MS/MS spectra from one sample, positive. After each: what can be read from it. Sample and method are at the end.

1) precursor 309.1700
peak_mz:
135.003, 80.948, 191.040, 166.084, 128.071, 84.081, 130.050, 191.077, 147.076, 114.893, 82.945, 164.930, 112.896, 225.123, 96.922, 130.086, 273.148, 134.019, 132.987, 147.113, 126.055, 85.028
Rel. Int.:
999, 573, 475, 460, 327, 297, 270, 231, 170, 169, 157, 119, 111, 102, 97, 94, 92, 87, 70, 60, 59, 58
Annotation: Fragments with one fitting formula: 130.050 C5H8NO3+, 85.028 C4H5O2+, 84.081 C5H10N+. Possible markers: 84.081 (lysine or pipecolate immonium). It comes off at 17 s.

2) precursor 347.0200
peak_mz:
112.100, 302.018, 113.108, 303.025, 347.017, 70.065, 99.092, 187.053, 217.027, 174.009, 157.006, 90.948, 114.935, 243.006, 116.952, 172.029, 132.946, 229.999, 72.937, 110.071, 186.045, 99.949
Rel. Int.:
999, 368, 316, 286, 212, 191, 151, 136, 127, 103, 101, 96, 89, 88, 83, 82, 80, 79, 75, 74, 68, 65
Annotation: Reads as iron adduct ion (FeC10H15N2O8+). It comes off at 23 s.

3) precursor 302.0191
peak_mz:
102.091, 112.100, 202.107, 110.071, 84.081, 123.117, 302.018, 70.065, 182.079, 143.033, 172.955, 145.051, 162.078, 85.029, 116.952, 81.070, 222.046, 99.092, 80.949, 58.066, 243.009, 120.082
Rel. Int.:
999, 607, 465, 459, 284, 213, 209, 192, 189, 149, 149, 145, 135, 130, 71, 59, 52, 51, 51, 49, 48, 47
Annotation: Fragments with one fitting formula: 99.092 C5H11N2+, 85.029 C4H5O2+, 84.081 C5H10N+, 81.070 C6H9+, 70.065 C4H8N+. Possible markers: 84.081 (lysine or pipecolate immonium), 70.065 (proline immonium). It comes off at 26 s.

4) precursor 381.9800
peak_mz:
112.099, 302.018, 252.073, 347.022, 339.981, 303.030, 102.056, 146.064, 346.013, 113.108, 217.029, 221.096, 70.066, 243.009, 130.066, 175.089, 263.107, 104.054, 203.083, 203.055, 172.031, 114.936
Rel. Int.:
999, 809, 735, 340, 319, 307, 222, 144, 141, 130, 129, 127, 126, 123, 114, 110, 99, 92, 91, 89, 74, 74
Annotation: Fragments with one fitting formula: 130.066 C9H8N+, 113.108 C6H13N2+, 102.056 C4H8NO2+, 70.066 C4H8N+. It comes off at 33 s.

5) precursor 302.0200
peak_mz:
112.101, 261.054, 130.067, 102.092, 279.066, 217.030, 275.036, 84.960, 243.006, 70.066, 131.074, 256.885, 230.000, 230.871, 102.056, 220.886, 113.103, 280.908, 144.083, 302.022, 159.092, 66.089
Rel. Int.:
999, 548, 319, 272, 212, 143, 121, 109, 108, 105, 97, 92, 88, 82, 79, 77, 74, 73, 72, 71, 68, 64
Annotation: Fragments with one fitting formula: 102.056 C4H8NO2+, 70.066 C4H8N+. It comes off at 47 s.

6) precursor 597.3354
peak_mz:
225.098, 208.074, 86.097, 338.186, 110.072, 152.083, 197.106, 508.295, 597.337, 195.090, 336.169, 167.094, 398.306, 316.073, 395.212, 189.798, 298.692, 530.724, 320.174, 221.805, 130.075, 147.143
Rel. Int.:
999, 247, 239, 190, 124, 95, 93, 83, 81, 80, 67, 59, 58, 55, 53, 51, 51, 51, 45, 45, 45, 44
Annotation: Likely formula C26H44N8O8 ([M+H]+, ion C26H45N8O8+). It comes off at 103 s.
Peak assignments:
  597.337 precursor
  152.083 C7H10N3O+
  110.072 C5H8N3+
  86.097 C5H12N+

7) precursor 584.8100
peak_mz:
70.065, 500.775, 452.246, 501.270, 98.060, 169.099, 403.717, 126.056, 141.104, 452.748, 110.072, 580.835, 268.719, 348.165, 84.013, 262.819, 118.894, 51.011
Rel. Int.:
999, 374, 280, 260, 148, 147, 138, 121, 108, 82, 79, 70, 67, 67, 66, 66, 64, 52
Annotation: Fragments with one fitting formula: 98.060 C5H8NO+, 70.065 C4H8N+. Possible markers: 70.065 (proline immonium). It comes off at 116 s.

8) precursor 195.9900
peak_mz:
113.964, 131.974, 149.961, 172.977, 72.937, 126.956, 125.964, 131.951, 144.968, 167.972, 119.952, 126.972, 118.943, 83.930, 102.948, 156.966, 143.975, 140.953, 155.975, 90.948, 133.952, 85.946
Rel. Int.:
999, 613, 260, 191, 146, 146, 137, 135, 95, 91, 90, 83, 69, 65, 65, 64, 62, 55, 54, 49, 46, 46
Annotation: Reads as inorganic or metal-containing ion. It comes off at 178 s.

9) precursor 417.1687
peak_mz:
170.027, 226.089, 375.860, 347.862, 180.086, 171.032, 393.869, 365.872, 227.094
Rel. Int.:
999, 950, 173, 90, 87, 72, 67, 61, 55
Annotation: Ranked ion formulas (unconfirmed): C18H29N2O7S+ 0.14. It comes off at 182 s.

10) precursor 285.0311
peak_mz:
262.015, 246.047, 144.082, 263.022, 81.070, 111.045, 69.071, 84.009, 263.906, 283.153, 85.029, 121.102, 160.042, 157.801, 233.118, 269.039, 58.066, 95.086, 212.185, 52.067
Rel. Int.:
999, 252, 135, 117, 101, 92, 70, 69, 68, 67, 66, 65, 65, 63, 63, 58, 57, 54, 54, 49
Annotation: Fragments with one fitting formula: 85.029 C4H5O2+, 84.009 C3H2NO2+, 81.070 C6H9+, 69.071 C5H9+, 58.066 C3H8N+. It comes off at 184 s.

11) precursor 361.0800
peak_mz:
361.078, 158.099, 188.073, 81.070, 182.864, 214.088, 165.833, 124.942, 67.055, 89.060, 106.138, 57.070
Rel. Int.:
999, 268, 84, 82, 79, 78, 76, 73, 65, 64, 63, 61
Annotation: Ion formula C18H14N2NaO5+; adduct and structure open. This ion alone may not settle the call. It comes off at 188 s.

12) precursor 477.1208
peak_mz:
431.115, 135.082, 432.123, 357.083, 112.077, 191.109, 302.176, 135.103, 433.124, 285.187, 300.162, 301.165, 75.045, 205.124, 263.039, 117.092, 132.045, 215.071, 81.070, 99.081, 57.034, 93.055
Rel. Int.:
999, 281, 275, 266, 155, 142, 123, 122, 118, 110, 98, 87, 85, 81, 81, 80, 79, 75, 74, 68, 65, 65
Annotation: Neutral losses: CH2O2 to 431.115. Fragments with one fitting formula: 117.092 C6H13O2+, 99.081 C6H11O+, 93.055 C3H9O3+, 81.070 C6H9+, 75.045 C3H7O2+, 57.034 C3H5O+. It comes off at 202 s.

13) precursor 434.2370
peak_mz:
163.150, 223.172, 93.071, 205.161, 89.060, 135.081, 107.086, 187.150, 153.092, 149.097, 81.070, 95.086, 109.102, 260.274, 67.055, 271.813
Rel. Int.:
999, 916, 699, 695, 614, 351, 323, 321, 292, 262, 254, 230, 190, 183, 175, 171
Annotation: Best ion formula, uncertain: C20H36NO9+. This scan alone may not settle the call. It comes off at 205 s.

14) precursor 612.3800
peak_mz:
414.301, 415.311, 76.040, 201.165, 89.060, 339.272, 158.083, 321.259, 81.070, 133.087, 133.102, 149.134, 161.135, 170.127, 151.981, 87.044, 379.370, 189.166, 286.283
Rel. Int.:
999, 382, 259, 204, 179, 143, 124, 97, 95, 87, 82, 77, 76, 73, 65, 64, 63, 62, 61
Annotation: Fragments with one fitting formula: 133.087 C6H13O3+, 89.060 C4H9O2+, 87.044 C4H7O2+, 81.070 C6H9+, 76.040 C2H6NO2+. Possible markers: 89.060 (polyethylene glycol unit). It comes off at 233 s.

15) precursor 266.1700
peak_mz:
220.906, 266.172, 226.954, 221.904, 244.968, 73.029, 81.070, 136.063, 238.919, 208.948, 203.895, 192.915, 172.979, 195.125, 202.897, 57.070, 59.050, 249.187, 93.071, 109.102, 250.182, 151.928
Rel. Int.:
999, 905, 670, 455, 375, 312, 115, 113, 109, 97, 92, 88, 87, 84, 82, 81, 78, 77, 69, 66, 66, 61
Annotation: Fragments with one fitting formula: 109.102 C8H13+, 93.071 C7H9+, 81.070 C6H9+, 73.029 C3H5O2+, 59.050 C3H7O+, 57.070 C4H9+. It comes off at 237 s.

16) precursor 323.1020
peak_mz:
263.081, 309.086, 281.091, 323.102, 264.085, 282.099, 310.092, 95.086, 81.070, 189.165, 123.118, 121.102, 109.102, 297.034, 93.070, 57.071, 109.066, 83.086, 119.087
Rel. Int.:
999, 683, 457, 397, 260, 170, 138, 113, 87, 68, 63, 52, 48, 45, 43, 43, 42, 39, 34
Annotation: Tentatively COC(=O)c1cc2c([nH]c3ccccc32)c(-c2ccc(CO)o2)n1 (C18H14N2O4, [M+H]+). It comes off at 238 s.
Candidates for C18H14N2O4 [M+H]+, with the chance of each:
  COC(=O)c1cc2c([nH]c3ccccc32)c(-c2ccc(CO)o2)n1: 0.60
  something else: 0.40
Peak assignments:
  323.102 precursor
  309.086 C17H13N2O4+
  282.099 C16H14N2O3+•
  281.091 C16H13N2O3+
  263.081 C16H11N2O2+
  109.066 C7H9O+
  93.070 C7H9+
  81.070 C6H9+

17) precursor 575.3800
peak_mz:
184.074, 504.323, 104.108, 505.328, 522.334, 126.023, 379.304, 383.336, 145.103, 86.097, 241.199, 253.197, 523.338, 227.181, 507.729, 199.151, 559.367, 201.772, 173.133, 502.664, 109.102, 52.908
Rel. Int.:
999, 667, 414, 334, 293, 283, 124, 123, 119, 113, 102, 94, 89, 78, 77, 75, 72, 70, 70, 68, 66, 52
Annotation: Tentatively the lipid LPC 21:4 (C29H52NO7P, [M+NH4]+). It comes off at 254 s.
Peak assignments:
  522.334 C29H49NO5P+
  505.328 C26H50O7P+
  504.323 C29H47NO4P+
  227.181 C17H23+
  184.074 C5H15NO4P+
  173.133 C13H17+
  109.102 C8H13+
  104.108 C5H14NO+
  86.097 C5H12N+

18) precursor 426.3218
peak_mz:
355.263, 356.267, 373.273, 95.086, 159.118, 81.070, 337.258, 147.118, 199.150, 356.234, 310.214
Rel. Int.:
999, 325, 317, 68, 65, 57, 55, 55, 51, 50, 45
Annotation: [M+NH4]+ of C24H40O5; probably cholic acid, CC(CCC(=O)O)C1CCC2C3C(O)CC4CC(O)CCC4(C)C3CC(O)C12C or a near isomer. It comes off at 258 s.
Candidates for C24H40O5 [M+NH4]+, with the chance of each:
  cholic acid, CC(CCC(=O)O)C1CCC2C3C(O)CC4CC(O)CCC4(C)C3CC(O)C12C: 0.37
  6a,12a-Dihydroxylithocholic acid, CC(CCC(=O)O)C1CCC2C3CC(O)C4CC(O)CCC4(C)C3CC(O)C12C: 0.05
  avicholic acid, CC(CCC(=O)O)C1C(O)CC2C3C(O)CC4CC(O)CCC4(C)C3CCC21C: 0.04
  something else: 0.54
Peak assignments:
  373.273 C24H37O3+
  355.263 C24H35O2+
  95.086 C7H11+
  81.070 C6H9+

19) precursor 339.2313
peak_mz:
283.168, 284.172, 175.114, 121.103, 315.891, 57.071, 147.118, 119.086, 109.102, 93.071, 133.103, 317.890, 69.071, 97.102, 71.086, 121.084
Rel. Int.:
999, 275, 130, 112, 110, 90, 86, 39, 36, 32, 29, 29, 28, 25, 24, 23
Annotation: Neutral losses: C4H8 to 283.168. Ranked ion formulas (unconfirmed): C23H31O2+ 0.54. Assuming C23H31O2+: assigned ions: 283.168 C19H23O2+, 57.071 C4H9+. It comes off at 269 s.

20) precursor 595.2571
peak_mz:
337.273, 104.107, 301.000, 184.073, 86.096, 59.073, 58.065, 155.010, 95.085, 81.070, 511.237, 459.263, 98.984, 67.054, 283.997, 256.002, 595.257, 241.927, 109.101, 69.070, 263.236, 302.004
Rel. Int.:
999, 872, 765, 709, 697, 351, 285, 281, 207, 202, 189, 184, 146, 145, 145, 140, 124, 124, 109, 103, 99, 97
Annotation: Fragments with one fitting formula: 109.101 C8H13+, 104.107 C5H14NO+, 95.085 C7H11+, 86.096 C5H12N+, 81.070 C6H9+, 69.070 C5H9+, 67.054 C5H7+, 58.065 C3H8N+. Possible markers: 104.107 (choline). It comes off at 306 s.

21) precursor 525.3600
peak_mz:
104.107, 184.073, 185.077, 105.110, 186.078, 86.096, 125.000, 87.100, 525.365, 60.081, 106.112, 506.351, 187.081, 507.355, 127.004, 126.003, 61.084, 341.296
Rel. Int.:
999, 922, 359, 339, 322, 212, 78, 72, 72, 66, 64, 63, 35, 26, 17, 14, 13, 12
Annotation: Fragments with one fitting formula: 104.107 C5H14NO+, 86.096 C5H12N+, 60.081 C3H10N+. Possible markers: 104.107 (choline). It comes off at 311 s.

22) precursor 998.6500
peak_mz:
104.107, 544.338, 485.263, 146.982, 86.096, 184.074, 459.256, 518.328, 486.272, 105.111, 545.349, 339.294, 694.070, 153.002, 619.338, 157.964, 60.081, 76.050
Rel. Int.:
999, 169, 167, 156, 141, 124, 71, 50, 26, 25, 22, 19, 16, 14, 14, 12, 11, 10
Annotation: Fragments with one fitting formula: 104.107 C5H14NO+, 86.096 C5H12N+. Possible markers: 104.107 (choline). It comes off at 312 s.

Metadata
Organism: Homo sapiens
Mass spectrometer: Q Exactive
Study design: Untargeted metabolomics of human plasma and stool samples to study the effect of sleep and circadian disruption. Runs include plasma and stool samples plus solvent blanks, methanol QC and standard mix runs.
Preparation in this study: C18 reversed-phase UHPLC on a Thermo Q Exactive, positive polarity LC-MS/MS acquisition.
Method: C18 RP-UHPLC, positive mode, Q Exactive
Material: blood plasma
Data set: ONR HumanStudy
